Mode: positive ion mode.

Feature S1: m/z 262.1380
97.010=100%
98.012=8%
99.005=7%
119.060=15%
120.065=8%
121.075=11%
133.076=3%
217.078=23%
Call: [M+H]+ of C14H19N3S, probably Methapyrilene, CN(C)CCN(Cc1cccs1)c1ccccn1. Class: Organonitrogen compounds. Confidence 0.90. Retention time: 3.3 min.
Peak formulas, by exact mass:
  217.078 C12H13N2S+ loss of C2H7N
  121.075 C7H9N2+ loss of C7H11NS
  119.060 C7H7N2+ loss of C7H13NS
  97.010 C5H5S+ (piece *Cc1cccs1)
Structure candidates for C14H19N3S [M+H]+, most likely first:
  Methapyrilene, CN(C)CCN(Cc1cccs1)c1ccccn1 (90%)
  Thenyldiamine, CN(C)CCN(Cc1ccsc1)c1ccccn1 (8%)
  none of these (2%)

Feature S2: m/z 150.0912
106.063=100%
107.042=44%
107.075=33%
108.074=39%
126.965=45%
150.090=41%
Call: Likely formula C9H11NO ([M+H]+, ion C9H12NO+). Retention time: 3.9 min.

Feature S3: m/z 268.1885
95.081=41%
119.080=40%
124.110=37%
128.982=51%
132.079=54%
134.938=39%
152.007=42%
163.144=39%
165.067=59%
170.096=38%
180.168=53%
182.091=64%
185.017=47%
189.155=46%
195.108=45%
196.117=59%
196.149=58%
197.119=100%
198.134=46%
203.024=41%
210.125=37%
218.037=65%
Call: Best ion formula, uncertain: C15H26NO3+. A better scan would help confirm this. Some main peaks are unassigned, so the spectrum may be mixed. Retention time: 4.6 min.

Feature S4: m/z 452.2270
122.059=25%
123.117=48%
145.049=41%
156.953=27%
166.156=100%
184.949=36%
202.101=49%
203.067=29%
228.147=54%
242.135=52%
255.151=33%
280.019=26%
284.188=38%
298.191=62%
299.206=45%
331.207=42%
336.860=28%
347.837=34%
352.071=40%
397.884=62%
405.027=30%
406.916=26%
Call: [M+Na]+ of C21H35NO8, probably COC(=O)CCC(=O)OCCN1C(C)(C)CC(OC(=O)CCC(=O)OC)CC1(C)C. This ion alone may not settle the call. Confidence 0.73. Retention time: 3.5 min.
Peak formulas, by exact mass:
  284.188 C15H26NO4+ (piece *CN1C(C)(C)CC(OC(=O)CCC(=O)OC)CC1(C)C)
  203.067 C10H12NaO3+
  166.156 C9H21NNa+
  145.049 C6H9O4+ (piece *COC(=O)CCC(=O)OC)
  123.117 C9H15+

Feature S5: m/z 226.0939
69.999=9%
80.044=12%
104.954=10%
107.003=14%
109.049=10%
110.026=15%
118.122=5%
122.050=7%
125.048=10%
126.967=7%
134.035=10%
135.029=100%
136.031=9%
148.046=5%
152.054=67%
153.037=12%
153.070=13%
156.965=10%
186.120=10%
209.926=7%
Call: Likely formula C8H11N5O3 ([M+H]+, ion C8H12N5O3+). Some main peaks are unassigned, so the spectrum may be mixed. Retention time: 0.9 min.

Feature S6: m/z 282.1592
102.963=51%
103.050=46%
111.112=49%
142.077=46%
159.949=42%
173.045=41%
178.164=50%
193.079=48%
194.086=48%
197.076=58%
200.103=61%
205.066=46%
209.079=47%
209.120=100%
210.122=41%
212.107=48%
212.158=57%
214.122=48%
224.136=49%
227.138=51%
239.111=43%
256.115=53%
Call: Best ion formula, uncertain: C17H20N3O+. A better scan would help confirm this. Some main peaks are unassigned, so the spectrum may be mixed. Retention time: 3.7 min.

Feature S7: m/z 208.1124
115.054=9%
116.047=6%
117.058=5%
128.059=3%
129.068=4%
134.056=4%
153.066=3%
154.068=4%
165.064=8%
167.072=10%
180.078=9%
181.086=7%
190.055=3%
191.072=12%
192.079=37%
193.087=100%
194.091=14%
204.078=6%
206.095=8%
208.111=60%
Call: Best ion formula, uncertain: C15H14N+. A better scan would help confirm this. Confidence 0.79. Retention time: 3.5 min.
Peak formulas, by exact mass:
  208.111 C15H14N+ (precursor)
  192.079 C14H10N+ loss of CH4
  129.068 C10H9+ loss of C5H5N
  115.054 C9H7+ loss of C6H7N

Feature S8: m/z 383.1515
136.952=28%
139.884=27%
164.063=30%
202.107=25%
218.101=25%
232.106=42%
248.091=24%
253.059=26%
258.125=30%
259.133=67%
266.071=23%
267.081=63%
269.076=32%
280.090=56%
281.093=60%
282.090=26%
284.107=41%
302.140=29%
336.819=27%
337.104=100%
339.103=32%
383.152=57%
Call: Likely formula C22H23ClN2O2 ([M+H]+, ion C22H24ClN2O2+). Retention time: 4.4 min.

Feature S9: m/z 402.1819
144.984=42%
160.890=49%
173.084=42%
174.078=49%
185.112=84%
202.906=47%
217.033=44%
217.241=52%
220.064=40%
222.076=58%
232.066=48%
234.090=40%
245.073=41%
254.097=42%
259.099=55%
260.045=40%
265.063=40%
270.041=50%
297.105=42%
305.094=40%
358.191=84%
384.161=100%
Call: Best ion formula, uncertain: C21H25FN3O4+. Confidence 0.79. Retention time: 3.4 min.
Peak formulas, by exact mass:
  358.191 C20H25FN3O2+ loss of CO2
  297.105 C17H14FN2O2+ loss of C4H11NO2
  265.063 C12H10FN2O4+ loss of C9H15N
  260.045 C12H7FN3O3+ loss of C9H18O
  222.076 C11H12NO4+ loss of C10H13FN2

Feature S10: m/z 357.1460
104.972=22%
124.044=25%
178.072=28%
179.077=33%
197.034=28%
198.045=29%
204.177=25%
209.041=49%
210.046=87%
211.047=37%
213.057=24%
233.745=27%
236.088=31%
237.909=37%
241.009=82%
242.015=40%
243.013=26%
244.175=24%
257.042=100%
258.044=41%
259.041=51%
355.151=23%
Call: Tentatively Methiothepin, CSc1ccc2c(c1)C(N1CCN(C)CC1)Cc1ccccc1S2 (C20H24N2S2, [M+H]+). Some main peaks are unassigned, so the spectrum may be mixed. Retention time: 4.5 min.

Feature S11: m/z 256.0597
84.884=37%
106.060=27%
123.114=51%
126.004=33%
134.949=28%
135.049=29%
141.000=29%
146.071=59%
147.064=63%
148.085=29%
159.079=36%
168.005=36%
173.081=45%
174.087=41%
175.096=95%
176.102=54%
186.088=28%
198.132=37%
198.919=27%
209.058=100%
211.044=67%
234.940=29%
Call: Best ion formula, uncertain: C9H11ClN5O2+. Some main peaks are unassigned, so the spectrum may be mixed. Retention time: 3.2 min.

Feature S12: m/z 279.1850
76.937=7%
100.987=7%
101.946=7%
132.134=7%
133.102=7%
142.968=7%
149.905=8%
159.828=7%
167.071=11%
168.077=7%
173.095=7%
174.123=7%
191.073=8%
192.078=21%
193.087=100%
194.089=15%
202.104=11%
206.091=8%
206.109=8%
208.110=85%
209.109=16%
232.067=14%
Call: Tentatively triprolidine, Cc1ccc(C(=CCN2CCCC2)c2ccccn2)cc1 (C19H22N2, [M+H]+). Confidence 0.61. Retention time: 3.4 min.
Peak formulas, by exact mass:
  208.110 C15H14N+ loss of C4H9N
  192.078 C14H10N+ loss of C5H13N
  133.102 C10H13+ loss of C9H10N2
Structure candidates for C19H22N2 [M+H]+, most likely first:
  triprolidine, Cc1ccc(C(=CCN2CCCC2)c2ccccn2)cc1 (61%)
  none of these (39%)

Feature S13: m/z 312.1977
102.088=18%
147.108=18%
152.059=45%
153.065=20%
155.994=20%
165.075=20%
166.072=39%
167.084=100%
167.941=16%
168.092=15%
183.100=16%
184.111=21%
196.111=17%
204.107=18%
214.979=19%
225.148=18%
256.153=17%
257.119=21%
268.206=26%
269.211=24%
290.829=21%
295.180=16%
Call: Tentatively Adiphenine, CCN(CC)CCOC(=O)C(c1ccccc1)c1ccccc1 (C20H25NO2, [M+H]+). Some main peaks are unassigned, so the spectrum may be mixed. Retention time: 4.1 min.

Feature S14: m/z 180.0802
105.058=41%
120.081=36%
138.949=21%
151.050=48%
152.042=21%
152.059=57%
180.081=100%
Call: Best ion formula, uncertain: C13H10N+. Retention time: 3.2 min.

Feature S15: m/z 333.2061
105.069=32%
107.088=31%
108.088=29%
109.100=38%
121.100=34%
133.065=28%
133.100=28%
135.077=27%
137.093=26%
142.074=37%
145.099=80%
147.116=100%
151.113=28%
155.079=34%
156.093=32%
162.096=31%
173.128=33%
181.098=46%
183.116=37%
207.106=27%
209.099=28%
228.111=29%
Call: The ion is C20H29O4+. Some main peaks are unassigned, so the spectrum may be mixed. Retention time: 3.9 min.

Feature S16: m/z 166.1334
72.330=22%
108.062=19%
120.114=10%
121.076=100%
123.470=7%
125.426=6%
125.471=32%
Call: Likely formula C9H15N3 ([M+H]+, ion C9H16N3+). Confidence 0.92. Retention time: 3.3 min.
Peak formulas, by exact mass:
  121.076 C7H9N2+ loss of C2H7N
Structure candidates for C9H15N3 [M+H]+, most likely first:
  Triampyzine, Cc1nc(C)c(N(C)C)nc1C (30%)
  N',N'-dimethyl-N-pyridin-2-ylethane-1,2-diamine, CN(C)CCNc1ccccn1 (6%)
  none of these (64%)

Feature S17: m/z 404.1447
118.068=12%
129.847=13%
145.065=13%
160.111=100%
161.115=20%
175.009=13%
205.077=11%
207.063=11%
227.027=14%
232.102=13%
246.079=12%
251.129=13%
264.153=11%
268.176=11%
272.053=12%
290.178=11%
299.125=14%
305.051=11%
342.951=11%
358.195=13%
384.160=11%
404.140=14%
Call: Tentatively FC(F)(F)c1cc(COC2CCCNC2c2ccccc2)cc(C(F)(F)F)c1 or a related isomer (C20H19F6NO, [M+H]+). Retention time: 4.7 min.

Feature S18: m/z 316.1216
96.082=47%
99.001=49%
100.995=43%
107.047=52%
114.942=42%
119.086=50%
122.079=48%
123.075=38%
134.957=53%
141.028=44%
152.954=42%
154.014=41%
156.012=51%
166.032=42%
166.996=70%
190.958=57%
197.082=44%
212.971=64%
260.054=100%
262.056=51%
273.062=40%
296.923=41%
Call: Best ion formula, uncertain: C17H19ClN3O+. Some main peaks are unassigned, so the spectrum may be mixed. Retention time: 0.7 min.

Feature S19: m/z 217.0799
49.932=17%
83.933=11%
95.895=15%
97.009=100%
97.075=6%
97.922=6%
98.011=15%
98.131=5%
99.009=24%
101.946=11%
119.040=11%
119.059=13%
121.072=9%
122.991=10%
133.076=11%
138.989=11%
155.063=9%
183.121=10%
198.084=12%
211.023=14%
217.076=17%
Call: Best ion formula, uncertain: C12H13N2S+. Possibly formed in the source. Retention time: 3.3 min.

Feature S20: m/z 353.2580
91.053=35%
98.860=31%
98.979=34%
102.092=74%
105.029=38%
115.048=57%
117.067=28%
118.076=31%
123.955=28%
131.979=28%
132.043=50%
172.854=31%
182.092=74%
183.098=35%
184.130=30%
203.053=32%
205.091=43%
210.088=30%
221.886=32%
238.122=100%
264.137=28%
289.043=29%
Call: Best ion formula, uncertain: C23H33N2O+. Some main peaks are unassigned, so the spectrum may be mixed. Retention time: 3.8 min.

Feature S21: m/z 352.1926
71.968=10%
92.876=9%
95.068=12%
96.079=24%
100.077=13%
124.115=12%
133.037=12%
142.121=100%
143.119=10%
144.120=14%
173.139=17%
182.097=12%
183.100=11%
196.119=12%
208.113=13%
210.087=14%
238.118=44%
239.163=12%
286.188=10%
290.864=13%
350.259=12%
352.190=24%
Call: Best ion formula, uncertain: C22H26NO3+. Confidence 0.90. Retention time: 3.8 min.
Peak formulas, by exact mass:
  352.190 C22H26NO3+ (precursor)
  208.113 C15H14N+ loss of C7H12O3
  183.100 C10H15O3+ loss of C12H11N
  182.097 C13H12N+ loss of C9H14O3
  142.121 C8H16NO+
  100.077 C5H10NO+
  96.079 C6H10N+

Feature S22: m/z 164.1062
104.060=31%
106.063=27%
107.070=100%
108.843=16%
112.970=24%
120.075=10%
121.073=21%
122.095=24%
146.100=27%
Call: Likely formula C10H13NO ([M+H]+, ion C10H14NO+). Some main peaks are unassigned, so the spectrum may be mixed. Retention time: 3.8 min.

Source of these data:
Acquired on: maXis
Dose: 10 µM
Run type: standard
Extract: methanol
Study: NIH Pharmacologically Active Library
Repository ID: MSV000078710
